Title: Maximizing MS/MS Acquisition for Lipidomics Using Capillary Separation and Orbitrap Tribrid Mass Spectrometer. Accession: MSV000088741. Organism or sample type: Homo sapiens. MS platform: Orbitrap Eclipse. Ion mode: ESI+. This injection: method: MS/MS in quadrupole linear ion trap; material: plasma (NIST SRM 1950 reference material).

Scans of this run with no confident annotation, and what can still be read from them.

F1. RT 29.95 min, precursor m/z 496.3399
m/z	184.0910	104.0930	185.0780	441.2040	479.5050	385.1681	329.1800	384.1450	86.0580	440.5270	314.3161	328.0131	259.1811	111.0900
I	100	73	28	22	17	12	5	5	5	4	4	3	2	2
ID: Ion formula C24H51NO7P+; adduct and structure open. This scan alone may not settle the call. Much of the strong signal is not assigned to this ion.

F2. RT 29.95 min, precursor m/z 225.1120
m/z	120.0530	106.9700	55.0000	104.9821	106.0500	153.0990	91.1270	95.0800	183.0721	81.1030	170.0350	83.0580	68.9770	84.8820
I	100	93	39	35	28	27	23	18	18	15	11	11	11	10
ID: Ion formula C12H17O4+; adduct and structure open. This scan alone may not settle the call. Much of the strong signal is not assigned to this ion.

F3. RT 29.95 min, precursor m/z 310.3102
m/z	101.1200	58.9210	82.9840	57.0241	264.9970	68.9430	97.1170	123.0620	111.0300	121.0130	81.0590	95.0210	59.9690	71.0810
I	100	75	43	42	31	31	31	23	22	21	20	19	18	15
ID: Tentative composition C20H40NO+. Much of the strong signal is not assigned to this ion.

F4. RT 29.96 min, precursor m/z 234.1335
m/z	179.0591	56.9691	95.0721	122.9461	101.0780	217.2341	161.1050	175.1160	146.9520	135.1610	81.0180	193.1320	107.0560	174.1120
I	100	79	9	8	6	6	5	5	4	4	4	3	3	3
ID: Tentative composition C10H20NO5+. Much of the strong signal is not assigned to this ion.

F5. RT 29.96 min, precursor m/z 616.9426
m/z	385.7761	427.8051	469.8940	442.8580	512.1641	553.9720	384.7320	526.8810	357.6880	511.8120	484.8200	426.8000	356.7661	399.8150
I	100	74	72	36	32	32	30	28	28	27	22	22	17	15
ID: Likely inorganic or metal-containing ion.

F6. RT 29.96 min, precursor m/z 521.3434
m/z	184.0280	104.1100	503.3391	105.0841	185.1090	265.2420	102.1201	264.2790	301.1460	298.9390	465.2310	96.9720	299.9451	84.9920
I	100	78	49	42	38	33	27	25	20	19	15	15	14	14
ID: Tentative composition C26H51NO7P+. The selected precursor is its M+1 isotope peak.

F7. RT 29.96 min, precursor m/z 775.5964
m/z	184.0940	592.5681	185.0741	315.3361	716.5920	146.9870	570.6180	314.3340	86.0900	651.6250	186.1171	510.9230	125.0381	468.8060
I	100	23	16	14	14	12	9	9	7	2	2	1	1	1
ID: Ion formula C42H84N2O8P+; adduct and structure open.

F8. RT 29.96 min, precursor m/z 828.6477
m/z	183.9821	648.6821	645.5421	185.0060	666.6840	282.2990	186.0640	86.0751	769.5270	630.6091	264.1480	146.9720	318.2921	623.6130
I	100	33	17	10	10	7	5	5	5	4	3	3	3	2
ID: Ion formula C47H91NO8P+; adduct and structure open. This scan alone may not settle the call. Much of the strong signal is not assigned to this ion.

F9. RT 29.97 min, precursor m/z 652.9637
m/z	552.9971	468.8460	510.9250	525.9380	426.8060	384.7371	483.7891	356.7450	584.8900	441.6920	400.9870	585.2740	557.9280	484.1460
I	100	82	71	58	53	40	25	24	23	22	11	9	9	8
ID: Likely inorganic or metal-containing ion.

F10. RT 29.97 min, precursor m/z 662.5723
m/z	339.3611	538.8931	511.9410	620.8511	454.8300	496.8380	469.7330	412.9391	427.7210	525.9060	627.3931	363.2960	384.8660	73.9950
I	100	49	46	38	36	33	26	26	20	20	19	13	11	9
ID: Tentative composition C41H76NO5+.

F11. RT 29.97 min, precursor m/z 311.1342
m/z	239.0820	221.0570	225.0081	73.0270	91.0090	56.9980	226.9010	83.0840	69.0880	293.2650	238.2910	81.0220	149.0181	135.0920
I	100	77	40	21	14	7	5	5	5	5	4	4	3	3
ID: Likely siloxane background ion. This scan alone may not settle the call.

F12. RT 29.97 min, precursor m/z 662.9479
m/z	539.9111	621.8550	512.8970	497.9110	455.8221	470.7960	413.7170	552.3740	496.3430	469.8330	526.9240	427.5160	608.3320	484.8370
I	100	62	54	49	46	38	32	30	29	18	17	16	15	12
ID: Likely inorganic or metal-containing ion.

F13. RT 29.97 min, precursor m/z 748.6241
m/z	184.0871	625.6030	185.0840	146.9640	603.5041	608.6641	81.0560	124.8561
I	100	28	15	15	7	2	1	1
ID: Tentative composition C42H87NO7P+. This scan alone may not settle the call.
Peaks:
- 184.0871 = C13H12O+•

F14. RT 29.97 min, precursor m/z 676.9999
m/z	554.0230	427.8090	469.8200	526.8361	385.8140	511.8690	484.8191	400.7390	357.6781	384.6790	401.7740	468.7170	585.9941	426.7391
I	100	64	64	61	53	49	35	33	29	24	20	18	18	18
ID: Likely inorganic or metal-containing ion.

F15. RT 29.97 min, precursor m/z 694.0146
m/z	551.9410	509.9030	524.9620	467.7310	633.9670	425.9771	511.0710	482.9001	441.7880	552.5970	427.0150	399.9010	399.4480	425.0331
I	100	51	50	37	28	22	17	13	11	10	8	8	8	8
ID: Likely inorganic or metal-containing ion.

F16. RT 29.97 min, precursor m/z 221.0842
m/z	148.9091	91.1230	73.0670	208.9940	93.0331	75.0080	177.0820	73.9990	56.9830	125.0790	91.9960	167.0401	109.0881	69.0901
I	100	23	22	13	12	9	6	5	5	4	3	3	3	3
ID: Unassigned.

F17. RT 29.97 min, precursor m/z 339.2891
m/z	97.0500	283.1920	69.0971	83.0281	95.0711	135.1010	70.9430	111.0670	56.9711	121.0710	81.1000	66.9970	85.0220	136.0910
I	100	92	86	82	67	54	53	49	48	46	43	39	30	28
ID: Not annotated.

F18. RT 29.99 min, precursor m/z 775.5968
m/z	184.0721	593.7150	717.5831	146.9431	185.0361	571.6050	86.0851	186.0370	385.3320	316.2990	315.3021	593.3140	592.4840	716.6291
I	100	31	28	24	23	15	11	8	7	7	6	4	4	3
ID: Ion C42H84N2O8P+, likely [M+H]+ of C42H83N2O8P; structure open. Likely class: Glycerophospholipids.
Peaks:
- 184.0721 = C5H15NO4P+
- 185.0361 = C8H10O3P+
- 316.2990 = C22H38N+

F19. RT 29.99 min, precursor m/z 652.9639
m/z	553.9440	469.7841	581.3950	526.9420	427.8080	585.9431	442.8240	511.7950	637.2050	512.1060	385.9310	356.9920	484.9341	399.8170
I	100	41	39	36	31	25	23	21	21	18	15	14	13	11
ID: Likely inorganic or metal-containing ion.

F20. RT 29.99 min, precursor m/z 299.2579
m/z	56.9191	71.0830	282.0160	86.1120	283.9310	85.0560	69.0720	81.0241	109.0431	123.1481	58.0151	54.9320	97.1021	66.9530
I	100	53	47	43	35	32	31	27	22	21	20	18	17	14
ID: Tentative composition C18H35O3+. Much of the strong signal is not assigned to this ion.

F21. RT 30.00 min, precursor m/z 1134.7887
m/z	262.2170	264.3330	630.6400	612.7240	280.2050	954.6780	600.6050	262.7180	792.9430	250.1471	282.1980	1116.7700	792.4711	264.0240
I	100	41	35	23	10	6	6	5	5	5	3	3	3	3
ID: Ion formula C60H112NO18+; adduct and structure open. This scan alone may not settle the call.

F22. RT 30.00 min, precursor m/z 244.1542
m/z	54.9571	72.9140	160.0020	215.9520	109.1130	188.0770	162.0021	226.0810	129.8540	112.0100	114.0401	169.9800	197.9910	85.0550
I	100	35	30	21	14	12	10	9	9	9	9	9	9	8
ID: Tentative composition C12H22NO4+. Much of the strong signal is not assigned to this ion.

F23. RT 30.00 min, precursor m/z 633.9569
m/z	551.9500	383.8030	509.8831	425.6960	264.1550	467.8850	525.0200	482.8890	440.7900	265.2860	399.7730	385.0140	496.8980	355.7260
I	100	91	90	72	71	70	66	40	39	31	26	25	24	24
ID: Likely inorganic or metal-containing ion.

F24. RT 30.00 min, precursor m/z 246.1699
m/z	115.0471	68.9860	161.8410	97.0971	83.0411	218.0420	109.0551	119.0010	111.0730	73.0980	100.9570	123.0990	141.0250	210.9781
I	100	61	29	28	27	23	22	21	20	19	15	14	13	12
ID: Tentative composition C12H24NO4+. Much of the strong signal is not assigned to this ion.

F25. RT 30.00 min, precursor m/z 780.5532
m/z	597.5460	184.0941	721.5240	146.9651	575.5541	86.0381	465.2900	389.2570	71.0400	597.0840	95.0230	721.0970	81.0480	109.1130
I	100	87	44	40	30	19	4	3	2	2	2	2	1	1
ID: Tentative composition C42H80NNaO8P+. This ion alone may not settle the call.
Peaks:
- 184.0941 = C7H15NNaO3+

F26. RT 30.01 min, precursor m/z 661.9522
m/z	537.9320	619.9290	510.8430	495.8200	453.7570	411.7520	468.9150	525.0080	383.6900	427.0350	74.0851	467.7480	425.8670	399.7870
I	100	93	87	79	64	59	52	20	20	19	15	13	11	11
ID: Likely inorganic or metal-containing ion.

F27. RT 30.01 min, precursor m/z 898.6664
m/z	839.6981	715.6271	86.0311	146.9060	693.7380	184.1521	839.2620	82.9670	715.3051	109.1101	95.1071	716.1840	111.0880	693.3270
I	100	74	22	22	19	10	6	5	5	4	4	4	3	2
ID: Tentative composition C52H94NNaO7P+. This ion alone may not settle the call.

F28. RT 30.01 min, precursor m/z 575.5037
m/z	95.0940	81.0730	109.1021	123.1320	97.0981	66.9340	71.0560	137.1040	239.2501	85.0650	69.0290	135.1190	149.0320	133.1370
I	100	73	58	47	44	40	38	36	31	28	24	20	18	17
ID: Tentative composition C37H67O4+.

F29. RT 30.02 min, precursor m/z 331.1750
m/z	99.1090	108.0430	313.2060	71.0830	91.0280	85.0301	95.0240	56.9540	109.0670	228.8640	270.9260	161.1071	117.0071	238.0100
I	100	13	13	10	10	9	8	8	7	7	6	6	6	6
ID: No annotation.
